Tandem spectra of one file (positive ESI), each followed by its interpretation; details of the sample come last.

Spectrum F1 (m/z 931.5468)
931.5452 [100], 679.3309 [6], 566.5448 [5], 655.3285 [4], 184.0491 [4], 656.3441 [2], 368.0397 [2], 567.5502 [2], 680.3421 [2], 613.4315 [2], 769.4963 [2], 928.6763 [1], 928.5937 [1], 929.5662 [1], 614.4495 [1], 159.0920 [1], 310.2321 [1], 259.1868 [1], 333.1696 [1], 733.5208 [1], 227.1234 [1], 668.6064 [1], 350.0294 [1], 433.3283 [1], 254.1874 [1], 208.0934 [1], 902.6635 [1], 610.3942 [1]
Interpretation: Not annotated. Elutes at 491 s.

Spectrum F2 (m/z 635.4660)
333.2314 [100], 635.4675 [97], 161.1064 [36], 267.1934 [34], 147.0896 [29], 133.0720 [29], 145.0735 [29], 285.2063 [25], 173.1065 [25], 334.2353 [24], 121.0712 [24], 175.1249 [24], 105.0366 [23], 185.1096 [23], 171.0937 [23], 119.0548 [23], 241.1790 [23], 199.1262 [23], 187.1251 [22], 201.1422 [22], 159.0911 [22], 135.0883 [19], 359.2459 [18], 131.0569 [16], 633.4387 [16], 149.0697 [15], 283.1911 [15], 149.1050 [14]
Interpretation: No annotation. Elutes at 492 s.

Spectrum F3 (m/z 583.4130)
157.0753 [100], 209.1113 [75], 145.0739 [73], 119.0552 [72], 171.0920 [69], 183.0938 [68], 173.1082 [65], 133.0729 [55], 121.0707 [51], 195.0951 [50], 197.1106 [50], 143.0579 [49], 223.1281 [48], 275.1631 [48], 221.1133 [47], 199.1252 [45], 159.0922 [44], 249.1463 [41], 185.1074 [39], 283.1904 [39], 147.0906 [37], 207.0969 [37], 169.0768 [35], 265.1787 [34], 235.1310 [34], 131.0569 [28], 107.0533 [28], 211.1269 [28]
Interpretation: No confident match or formula. Elutes at 494 s.

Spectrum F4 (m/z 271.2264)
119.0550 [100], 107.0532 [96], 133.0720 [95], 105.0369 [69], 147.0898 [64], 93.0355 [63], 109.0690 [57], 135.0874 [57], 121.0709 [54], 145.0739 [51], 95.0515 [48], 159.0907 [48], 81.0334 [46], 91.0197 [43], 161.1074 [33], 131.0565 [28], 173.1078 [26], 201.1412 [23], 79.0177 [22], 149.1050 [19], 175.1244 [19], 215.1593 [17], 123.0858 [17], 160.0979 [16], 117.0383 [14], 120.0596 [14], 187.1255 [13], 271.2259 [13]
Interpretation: Unassigned. Elutes at 498 s.

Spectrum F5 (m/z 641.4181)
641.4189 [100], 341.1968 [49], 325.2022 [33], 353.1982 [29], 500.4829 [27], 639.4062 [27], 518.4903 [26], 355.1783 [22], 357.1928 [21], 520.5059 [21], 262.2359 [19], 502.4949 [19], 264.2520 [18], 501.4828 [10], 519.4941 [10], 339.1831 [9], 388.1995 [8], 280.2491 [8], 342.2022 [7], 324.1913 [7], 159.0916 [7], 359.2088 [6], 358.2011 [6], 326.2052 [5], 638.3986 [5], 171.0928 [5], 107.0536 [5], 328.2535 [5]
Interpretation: No annotation. Elutes at 501 s.

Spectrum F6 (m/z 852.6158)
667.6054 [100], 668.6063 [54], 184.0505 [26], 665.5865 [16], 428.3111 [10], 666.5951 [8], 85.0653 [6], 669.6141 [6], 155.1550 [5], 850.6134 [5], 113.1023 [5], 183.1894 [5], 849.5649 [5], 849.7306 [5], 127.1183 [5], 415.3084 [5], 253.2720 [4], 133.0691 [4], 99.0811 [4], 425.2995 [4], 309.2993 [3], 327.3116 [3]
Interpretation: Tentative composition C48H87NO9P+. Elutes at 503 s.

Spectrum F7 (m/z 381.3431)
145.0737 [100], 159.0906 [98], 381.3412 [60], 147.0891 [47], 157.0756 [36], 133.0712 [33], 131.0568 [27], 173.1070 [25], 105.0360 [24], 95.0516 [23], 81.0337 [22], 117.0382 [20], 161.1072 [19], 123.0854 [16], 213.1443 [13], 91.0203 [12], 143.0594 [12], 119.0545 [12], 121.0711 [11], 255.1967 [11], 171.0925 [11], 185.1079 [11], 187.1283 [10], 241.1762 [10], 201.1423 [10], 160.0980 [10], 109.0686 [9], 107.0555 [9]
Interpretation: Fragments with one fitting formula: 161.1072 C10H13N2+, 157.0756 C10H9N2+, 81.0337 C5H5O+. Elutes at 504 s.

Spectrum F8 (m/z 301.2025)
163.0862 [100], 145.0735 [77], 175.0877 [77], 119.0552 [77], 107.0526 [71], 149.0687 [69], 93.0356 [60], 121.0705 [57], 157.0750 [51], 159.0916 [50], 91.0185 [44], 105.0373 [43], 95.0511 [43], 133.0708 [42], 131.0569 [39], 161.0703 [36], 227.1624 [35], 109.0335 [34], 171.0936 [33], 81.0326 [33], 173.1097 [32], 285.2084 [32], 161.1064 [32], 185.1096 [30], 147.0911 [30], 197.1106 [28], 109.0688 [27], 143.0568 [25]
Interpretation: No confident match or formula. Elutes at 506 s.

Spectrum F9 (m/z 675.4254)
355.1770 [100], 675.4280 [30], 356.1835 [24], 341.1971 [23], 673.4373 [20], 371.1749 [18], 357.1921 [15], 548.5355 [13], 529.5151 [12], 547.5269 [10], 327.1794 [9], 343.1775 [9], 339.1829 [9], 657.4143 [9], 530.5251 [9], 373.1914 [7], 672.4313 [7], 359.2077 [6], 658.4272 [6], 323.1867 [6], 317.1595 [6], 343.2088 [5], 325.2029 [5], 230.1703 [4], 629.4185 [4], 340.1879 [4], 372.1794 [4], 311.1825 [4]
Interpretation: Formula candidates: C41H56N4NaO3+ 0.08. Elutes at 514 s.

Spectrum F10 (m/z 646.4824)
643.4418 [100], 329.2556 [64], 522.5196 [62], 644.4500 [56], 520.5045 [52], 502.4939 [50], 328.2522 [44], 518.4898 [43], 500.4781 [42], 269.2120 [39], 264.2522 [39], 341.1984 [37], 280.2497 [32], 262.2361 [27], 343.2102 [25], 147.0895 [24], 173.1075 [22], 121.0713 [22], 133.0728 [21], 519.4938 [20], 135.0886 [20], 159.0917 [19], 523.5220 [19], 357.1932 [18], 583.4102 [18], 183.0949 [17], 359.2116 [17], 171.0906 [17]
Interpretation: No annotation. Elutes at 516 s.

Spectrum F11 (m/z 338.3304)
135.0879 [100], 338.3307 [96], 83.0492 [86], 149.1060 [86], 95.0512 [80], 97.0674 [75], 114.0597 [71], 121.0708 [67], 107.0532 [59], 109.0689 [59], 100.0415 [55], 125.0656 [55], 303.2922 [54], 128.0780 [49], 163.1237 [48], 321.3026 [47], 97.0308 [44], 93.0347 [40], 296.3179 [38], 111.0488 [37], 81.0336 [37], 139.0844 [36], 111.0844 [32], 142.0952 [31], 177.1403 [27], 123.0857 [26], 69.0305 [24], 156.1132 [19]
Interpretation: Neutral losses: NH3 to 321.3026, H2O + NH3 to 303.2922. Fragments with one fitting formula: 83.0492 C5H7O+, 81.0336 C5H5O+. Elutes at 523 s.

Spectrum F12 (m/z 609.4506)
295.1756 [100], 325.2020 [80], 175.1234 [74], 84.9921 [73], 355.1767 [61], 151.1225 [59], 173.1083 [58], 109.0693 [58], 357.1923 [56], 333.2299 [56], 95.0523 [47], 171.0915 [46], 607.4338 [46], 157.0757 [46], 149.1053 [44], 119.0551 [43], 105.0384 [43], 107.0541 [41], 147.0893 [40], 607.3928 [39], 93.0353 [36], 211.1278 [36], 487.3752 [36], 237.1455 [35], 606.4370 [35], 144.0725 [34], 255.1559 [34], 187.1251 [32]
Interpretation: Fragments with one fitting formula: 157.0757 C10H9N2+, 151.1225 C9H15N2+. Elutes at 523 s.

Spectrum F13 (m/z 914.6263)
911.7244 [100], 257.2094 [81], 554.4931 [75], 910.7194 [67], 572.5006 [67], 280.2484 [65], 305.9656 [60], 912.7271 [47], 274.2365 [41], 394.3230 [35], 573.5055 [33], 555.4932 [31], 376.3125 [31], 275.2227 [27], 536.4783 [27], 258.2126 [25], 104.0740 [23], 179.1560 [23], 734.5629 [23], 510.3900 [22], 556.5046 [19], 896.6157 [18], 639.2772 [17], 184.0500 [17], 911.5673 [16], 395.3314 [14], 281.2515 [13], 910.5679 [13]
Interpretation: Neutral losses: H2O to 896.6157, C6H12O6 to 734.5629. Elutes at 526 s.

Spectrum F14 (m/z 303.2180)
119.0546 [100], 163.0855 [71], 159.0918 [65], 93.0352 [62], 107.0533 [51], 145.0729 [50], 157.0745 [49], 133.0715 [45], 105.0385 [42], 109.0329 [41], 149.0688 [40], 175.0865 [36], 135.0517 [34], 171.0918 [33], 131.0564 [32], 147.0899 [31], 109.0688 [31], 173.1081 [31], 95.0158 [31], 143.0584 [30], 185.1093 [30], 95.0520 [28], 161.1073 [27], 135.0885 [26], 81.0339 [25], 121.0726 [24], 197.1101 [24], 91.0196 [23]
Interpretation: Fragments with one fitting formula: 161.1073 C10H13N2+, 81.0339 C5H5O+. Elutes at 537 s.

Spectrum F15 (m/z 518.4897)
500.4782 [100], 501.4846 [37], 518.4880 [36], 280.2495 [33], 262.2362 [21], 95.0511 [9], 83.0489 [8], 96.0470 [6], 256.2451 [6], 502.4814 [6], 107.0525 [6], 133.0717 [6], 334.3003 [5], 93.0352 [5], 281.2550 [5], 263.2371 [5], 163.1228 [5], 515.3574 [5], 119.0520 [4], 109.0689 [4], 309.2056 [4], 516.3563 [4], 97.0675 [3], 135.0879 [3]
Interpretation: Neutral losses: H2O to 500.4782. Fragments with one fitting formula: 83.0489 C5H7O+. Elutes at 541 s.

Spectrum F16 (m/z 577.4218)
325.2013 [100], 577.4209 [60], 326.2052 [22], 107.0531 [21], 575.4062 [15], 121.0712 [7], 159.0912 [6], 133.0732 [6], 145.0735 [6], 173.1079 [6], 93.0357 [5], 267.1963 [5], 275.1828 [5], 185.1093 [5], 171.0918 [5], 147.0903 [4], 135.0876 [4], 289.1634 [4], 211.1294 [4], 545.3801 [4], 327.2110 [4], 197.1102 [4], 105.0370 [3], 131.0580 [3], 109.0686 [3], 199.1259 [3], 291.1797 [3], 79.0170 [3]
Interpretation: Unassigned. Elutes at 553 s.

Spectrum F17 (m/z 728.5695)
276.2534 [100] C15H34NO3+, 313.2615 [27], 530.4899 [26], 277.2569 [21], 272.2423 [18], 548.5014 [17], 259.2255 [17], 368.3060 [13], 294.2662 [12], 531.4921 [11], 532.5058 [9], 710.5597 [7], 314.2644 [7], 549.5042 [6], 309.2301 [6], 338.2948 [5], 133.0728 [5], 711.5616 [5], 428.3660 [4], 247.2268 [4], 350.2939 [4], 547.4703 [4], 369.3082 [4], 310.2597 [3], 273.2432 [3], 533.5057 [3], 278.2608 [3]
Interpretation: Tentative composition C41H78NO9+. This scan alone may not settle the call. Estimated probability 0.72. Elutes at 555 s.

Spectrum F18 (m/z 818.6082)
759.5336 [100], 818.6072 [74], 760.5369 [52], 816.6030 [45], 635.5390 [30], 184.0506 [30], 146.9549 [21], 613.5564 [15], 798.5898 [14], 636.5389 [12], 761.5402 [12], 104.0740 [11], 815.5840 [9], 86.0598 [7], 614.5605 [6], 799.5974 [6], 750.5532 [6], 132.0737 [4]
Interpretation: Neutral losses: C3H9N to 759.5336. Fragments with one fitting formula: 86.0598 C4H8NO+. Elutes at 555 s.

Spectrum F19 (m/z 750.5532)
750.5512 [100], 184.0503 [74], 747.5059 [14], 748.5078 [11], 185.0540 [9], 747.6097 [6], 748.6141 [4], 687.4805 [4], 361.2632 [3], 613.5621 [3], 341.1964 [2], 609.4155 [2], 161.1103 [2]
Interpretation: Tentatively the lipid HexCer 35:2;O3 (C41H77NO9, [M+Na]+). This ion alone may not settle the call. Estimated probability 0.66. Elutes at 556 s.

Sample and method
Organism or sample type: Sarcophyton glaucum
Acquired on: maXis
Extract: dichloromethane-methanol (1:1)
Method: C18 reverse phase, ESI positive, maXis
Material: soft coral crude extract
Strain: S. glaucum clade D
Setting: Turtle Cove
Latitude and longitude as deposited: 7.08 N, 134.26 E
Title: Sarcophyton coral samples from Palau
Keywords: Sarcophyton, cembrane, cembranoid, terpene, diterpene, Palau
